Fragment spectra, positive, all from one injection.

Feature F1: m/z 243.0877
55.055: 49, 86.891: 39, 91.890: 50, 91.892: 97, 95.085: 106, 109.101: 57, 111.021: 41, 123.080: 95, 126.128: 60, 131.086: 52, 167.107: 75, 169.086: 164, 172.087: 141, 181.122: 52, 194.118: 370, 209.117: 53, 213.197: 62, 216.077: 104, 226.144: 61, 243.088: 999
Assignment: Ion formula probably C12H11N4O2+. Elutes at 183 s.

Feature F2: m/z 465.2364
72.081: 38, 73.029: 171 <C3H5O2+>, 80.055: 159, 87.044: 125 <C4H7O2+>, 89.060: 999, 91.890: 47, 99.044: 42 <C5H7O2+>, 102.068: 87, 110.071: 89, 111.073: 43, 124.081: 56, 133.086: 647, 155.099: 58, 156.077: 154, 164.104: 41 <C8H15NNaO+>, 177.112: 298, 180.102: 61 <C10H14NO2+>, 199.126: 50, 199.257: 43, 211.049: 45 <C10H8N2NaO2+>, 221.139: 95, 465.235: 409 <precursor>
Assignment: Ion C25H34N2NaO5+, likely [M+Na]+ of C25H34N2O5; structure open. Another ion of the same compound would help confirm this. Elutes at 184 s.

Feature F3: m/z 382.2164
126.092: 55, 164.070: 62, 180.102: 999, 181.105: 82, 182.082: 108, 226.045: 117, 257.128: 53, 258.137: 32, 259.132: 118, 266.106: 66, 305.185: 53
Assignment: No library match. Tentative formulas, best first: C19H32N3O3S+ 0.24. Small ions: 126.092 C7H12NO+. Elutes at 185 s.

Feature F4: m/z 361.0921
67.055: 98 <C5H7+>, 70.065: 92, 81.070: 86 <C6H9+>, 90.977: 304, 93.070: 94 <C7H9+>, 95.086: 115 <C7H11+>, 97.065: 161 <C6H9O+>, 109.065: 109 <C7H9O+>, 121.101: 148, 123.081: 110 <C8H11O+>, 125.096: 95, 137.096: 181, 148.074: 107, 158.964: 95, 195.139: 94, 204.063: 999, 205.067: 100, 205.122: 86, 291.196: 217, 309.206: 176, 331.046: 173 <C16H11O8+ loss of C2H6>, 361.093: 335 <precursor>
Assignment: Ion C18H17O8+, likely [M+H]+ of C18H16O8; structure open. A better scan would help confirm this. Elutes at 190 s.
Chance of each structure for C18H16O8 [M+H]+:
  Sideritoflavone, COc1c(OC)c(O)c2c(=O)cc(-c3ccc(O)c(O)c3)oc2c1OC, p=0.12
  something else, p=0.88

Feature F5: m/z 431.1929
55.055: 108 <C4H7+>, 81.070: 40, 83.086: 109 <C6H11+>, 90.977: 76, 100.076: 84 <C5H10NO+>, 126.092: 290 <C7H12NO+>, 128.071: 136 <C6H10NO2+>, 140.107: 64 <C8H14NO+>, 158.964: 51, 173.133: 48 <C13H17+>, 218.081: 43 <C12H12NO3+>, 233.165: 76 <C14H21N2O+ loss of C7H6N2O5>, 246.076: 169 <C13H12NO4+ loss of C8H15N3O2>, 246.087: 650 <C12H12N3O3+ loss of C9H15NO3>, 247.091: 85, 273.222: 40, 288.098: 155 <C14H14N3O4+ loss of C7H13NO2>, 306.108: 999 <C14H16N3O5+ loss of C7H11NO>, 307.112: 125, 365.145: 35, 371.172: 105 <C19H23N4O4+ loss of C2H4O2>, 431.194: 84 <precursor>
Assignment: Ion formula probably C21H27N4O6+. Elutes at 200 s.

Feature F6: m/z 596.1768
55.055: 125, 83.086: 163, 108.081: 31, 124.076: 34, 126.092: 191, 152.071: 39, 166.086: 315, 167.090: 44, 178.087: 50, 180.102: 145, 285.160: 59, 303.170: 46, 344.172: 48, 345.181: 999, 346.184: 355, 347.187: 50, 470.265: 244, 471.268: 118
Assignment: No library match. No formula scored well. Small ions: 166.086 C9H12NO2+, 126.092 C7H12NO+, 83.086 C6H11+, 55.055 C4H7+. Elutes at 203 s.

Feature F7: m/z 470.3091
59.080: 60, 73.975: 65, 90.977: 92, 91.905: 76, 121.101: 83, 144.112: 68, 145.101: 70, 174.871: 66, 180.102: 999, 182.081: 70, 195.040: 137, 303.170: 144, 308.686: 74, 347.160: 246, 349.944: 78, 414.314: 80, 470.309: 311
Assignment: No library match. No formula scored well. Small ions: 145.101 C11H13+, 121.101 C9H13+. Elutes at 208 s.

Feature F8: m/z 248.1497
57.034: 95 <C3H5O+ loss of C8H17NO4>, 57.070: 120 <C4H9+ loss of C7H13NO5>, 59.050: 185 <C3H7O+ loss of C8H15NO4>, 71.049: 103 <C4H7O+ loss of C7H15NO4>, 72.081: 495 <C4H10N+ loss of C7H12O5>, 83.086: 142 <C6H11+ loss of C5H11NO5>, 97.065: 140 <C6H9O+ loss of C5H13NO4>, 99.044: 74 <C5H7O2+ loss of C6H15NO3>, 101.060: 197 <C5H9O2+ loss of C6H13NO3>, 105.070: 198 <C8H9+ loss of C3H13NO5>, 118.087: 327 <C5H12NO2+ loss of C6H10O3>, 120.081: 378 <C8H10N+ loss of C3H12O5>, 121.101: 92 <C9H13+ loss of C2H9NO5>, 122.097: 999 <C8H12N+ loss of C3H10O5>, 123.081: 100 <C8H11O+ loss of C3H11NO4>, 123.100: 150, 124.087: 207, 126.092: 121 <C7H12NO+ loss of C4H10O4>, 133.065: 96 <C9H9O+ loss of C2H13NO4>, 166.086: 235 <C9H12NO2+ loss of C2H10O3>, 189.128: 116, 204.138: 73
Assignment: Ion formula probably C11H22NO5+. Elutes at 219 s.

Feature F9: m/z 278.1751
80.948: 143, 81.070: 34, 86.097: 999 <C5H12N+ from *N1CCCCC1>, 87.100: 57, 112.076: 56 <C6H10NO+ from *C(=O)N1CCCCC1>, 149.023: 59 <C8H5O3+ loss of C8H19N>, 149.060: 56 <C9H9O2+ loss of C7H15NO>, 157.050: 50, 168.139: 42 <C10H18NO+ from *CCCCC(=O)N1CCCCC1>, 278.175: 723 <precursor>
Assignment: Likely O=C(CCCCc1ccc(O)c(O)c1)N1CCCCC1 (C16H23NO3, [M+H]+). Elutes at 221 s.
Chance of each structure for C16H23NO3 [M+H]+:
  O=C(CCCCc1ccc(O)c(O)c1)N1CCCCC1, p=0.77
  something else, p=0.23

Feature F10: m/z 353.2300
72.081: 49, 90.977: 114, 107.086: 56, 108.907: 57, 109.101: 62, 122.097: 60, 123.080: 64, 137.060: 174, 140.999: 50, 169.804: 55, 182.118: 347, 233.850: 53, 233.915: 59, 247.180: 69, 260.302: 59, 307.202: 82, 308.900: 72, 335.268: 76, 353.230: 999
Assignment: Ion formula probably C18H34NaO5+. A better scan would help confirm this. Elutes at 221 s.

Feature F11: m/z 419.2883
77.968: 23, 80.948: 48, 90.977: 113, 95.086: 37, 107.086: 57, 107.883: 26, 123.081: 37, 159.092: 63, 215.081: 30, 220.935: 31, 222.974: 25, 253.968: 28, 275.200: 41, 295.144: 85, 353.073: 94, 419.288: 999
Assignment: Ion formula probably C22H40N2NaO4+. Another ion of the same compound would help confirm this. Elutes at 222 s.

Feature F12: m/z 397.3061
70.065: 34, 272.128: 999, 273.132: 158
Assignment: Ion formula probably C22H41N2O4+. A better scan would help confirm this. Some main peaks are unassigned, so the spectrum may be mixed. Elutes at 223 s.

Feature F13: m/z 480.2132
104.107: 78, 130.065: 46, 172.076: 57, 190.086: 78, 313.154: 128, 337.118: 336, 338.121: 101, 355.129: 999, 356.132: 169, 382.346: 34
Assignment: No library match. Tentative formulas, best first: C26H30N3O6+ 0.39. Small ions: 104.107 C5H14NO+. Elutes at 227 s.

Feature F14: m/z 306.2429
55.055: 13 <C4H7+>, 57.070: 12 <C4H9+>, 69.070: 20 <C5H9+>, 71.086: 10 <C5H11+>, 80.050: 228 <C5H6N+>, 81.053: 13, 81.070: 9, 83.086: 22 <C6H11+>, 90.977: 14, 91.891: 10, 97.065: 9, 111.081: 7, 122.097: 28 <C8H12N+ loss of C11H20O2>, 126.092: 13 <C7H12NO+ loss of C12H20O>, 126.128: 7, 131.049: 11 <C9H7O+ loss of C10H25NO>, 180.102: 87 <C10H14NO2+ loss of C9H18>, 181.105: 37, 182.118: 79 <C10H16NO2+ loss of C9H16>, 247.181: 16, 266.173: 7, 306.243: 999 <precursor>
Assignment: The ion is C19H32NO2+. A better scan would help confirm this. Elutes at 229 s.

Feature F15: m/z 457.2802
81.070: 106 <C6H9+>, 91.892: 84, 93.070: 72 <C7H9+>, 95.086: 74 <C7H11+>, 97.065: 70 <C6H9O+>, 109.101: 135 <C8H13+>, 121.870: 65, 123.092: 175 <C7H11N2+>, 149.096: 429 <C10H13O+>, 165.102: 999 <C9H13N2O+>, 180.102: 905 <C10H14NO2+>, 181.106: 82, 417.273: 219, 437.762: 65, 439.208: 61, 453.030: 58
Assignment: Ion formula probably C25H37N4O4+. Elutes at 232 s.

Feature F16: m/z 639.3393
168.065: 59 <C8H10NO3+>, 180.102: 999 <C10H14NO2+>, 181.106: 115, 347.160: 296 <C18H23N2O5+>, 348.163: 39
Assignment: Ion C34H47N4O8+, likely [M+H]+ of C34H46N4O8; structure open. Class: Tetrapyrroles and derivatives. Elutes at 234 s.

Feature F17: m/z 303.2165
69.070: 77 <C5H9+>, 81.070: 196 <C6H9+>, 83.086: 85 <C6H11+>, 90.977: 999, 93.070: 140 <C7H9+>, 95.086: 181 <C7H11+>, 97.065: 151 <C6H9O+>, 101.060: 107 <C5H9O2+>, 107.086: 113 <C8H11+ loss of C8H20O5>, 109.102: 113 <C8H13+ loss of C8H18O5>, 111.081: 80 <C7H11O+ loss of C9H20O4>, 121.101: 263 <C9H13+ loss of C7H18O5>, 123.081: 127 <C8H11O+ loss of C8H20O4>, 133.102: 129 <C10H13+ loss of C6H18O5>, 137.096: 162 <C9H13O+ loss of C7H18O4>, 147.117: 94 <C11H15+ loss of C5H16O5>, 153.091: 80 <C9H13O2+ loss of C7H18O3>, 180.102: 808, 231.175: 106 <C16H23O+ loss of H8O4>, 249.185: 954 <C16H25O2+ loss of 3 H2O>, 250.188: 150, 267.196: 129 <C16H27O3+ loss of 2 H2O>
Assignment: Ion C16H31O5+, likely [M+H]+ of C16H30O5; structure open. Class: Fatty Acyls. Elutes at 237 s.

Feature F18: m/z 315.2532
67.055: 553 <C5H7+>, 69.070: 262 <C5H9+>, 71.086: 134 <C5H11+>, 81.070: 897 <C6H9+>, 85.101: 135 <C6H13+>, 90.977: 146, 93.070: 218 <C7H9+>, 95.086: 686 <C7H11+>, 97.101: 121 <C7H13+>, 107.086: 213 <C8H11+>, 109.101: 362 <C8H13+>, 113.096: 202 <C7H13O+>, 121.101: 254 <C9H13+ loss of C9H22O4>, 123.117: 452 <C9H15+ loss of C9H20O4>, 133.101: 139 <C10H13+ loss of C8H22O4>, 135.117: 180 <C10H15+ loss of C8H20O4>, 137.133: 232 <C10H17+ loss of C8H18O4>, 147.117: 168 <C11H15+ loss of C7H20O4>, 149.133: 217 <C11H17+ loss of C7H18O4>, 195.139: 147, 279.232: 999 <C18H31O2+ loss of 2 H2O>, 280.235: 255
Assignment: Ion C18H35O4+, likely [M+H]+ of C18H34O4; structure open. Elutes at 241 s.

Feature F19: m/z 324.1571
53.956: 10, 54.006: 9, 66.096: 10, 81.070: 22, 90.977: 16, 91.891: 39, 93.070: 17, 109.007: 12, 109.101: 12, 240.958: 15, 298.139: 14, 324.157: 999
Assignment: Ion formula probably C18H23NNaO3+. Another ion of the same compound would help confirm this. Elutes at 243 s.

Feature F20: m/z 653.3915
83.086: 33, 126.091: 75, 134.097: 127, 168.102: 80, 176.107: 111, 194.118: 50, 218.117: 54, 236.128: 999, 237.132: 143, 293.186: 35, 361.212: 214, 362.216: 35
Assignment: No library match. Tentative formulas, best first: C36H53N4O7+ 0.16. Small ions: 134.097 C9H12N+, 126.091 C7H12NO+. Elutes at 254 s.

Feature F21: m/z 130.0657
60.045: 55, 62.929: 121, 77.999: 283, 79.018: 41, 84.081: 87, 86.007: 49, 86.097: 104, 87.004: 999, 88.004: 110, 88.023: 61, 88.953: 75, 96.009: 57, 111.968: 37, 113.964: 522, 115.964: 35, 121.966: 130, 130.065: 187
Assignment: Ion formula probably C9H8N+. Possibly formed in the source. Some main peaks are unassigned, so the spectrum may be mixed. Elutes at 256 s.

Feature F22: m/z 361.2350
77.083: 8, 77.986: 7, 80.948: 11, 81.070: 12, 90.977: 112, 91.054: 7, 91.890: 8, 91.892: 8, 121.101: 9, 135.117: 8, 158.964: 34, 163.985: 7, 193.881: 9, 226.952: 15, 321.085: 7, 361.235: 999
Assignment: Ion formula probably C20H34NaO4+. Another ion of the same compound would help confirm this. Elutes at 260 s.

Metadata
Species: Homo sapiens
Mass spectrometer: Q Exactive
Preparation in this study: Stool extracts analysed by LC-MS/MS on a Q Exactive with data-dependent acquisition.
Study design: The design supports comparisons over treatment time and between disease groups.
Clinical group: ulcerative colitis
Material: feces
Time: week 2
Project: Untargeted Metabolomics Samples UCSD
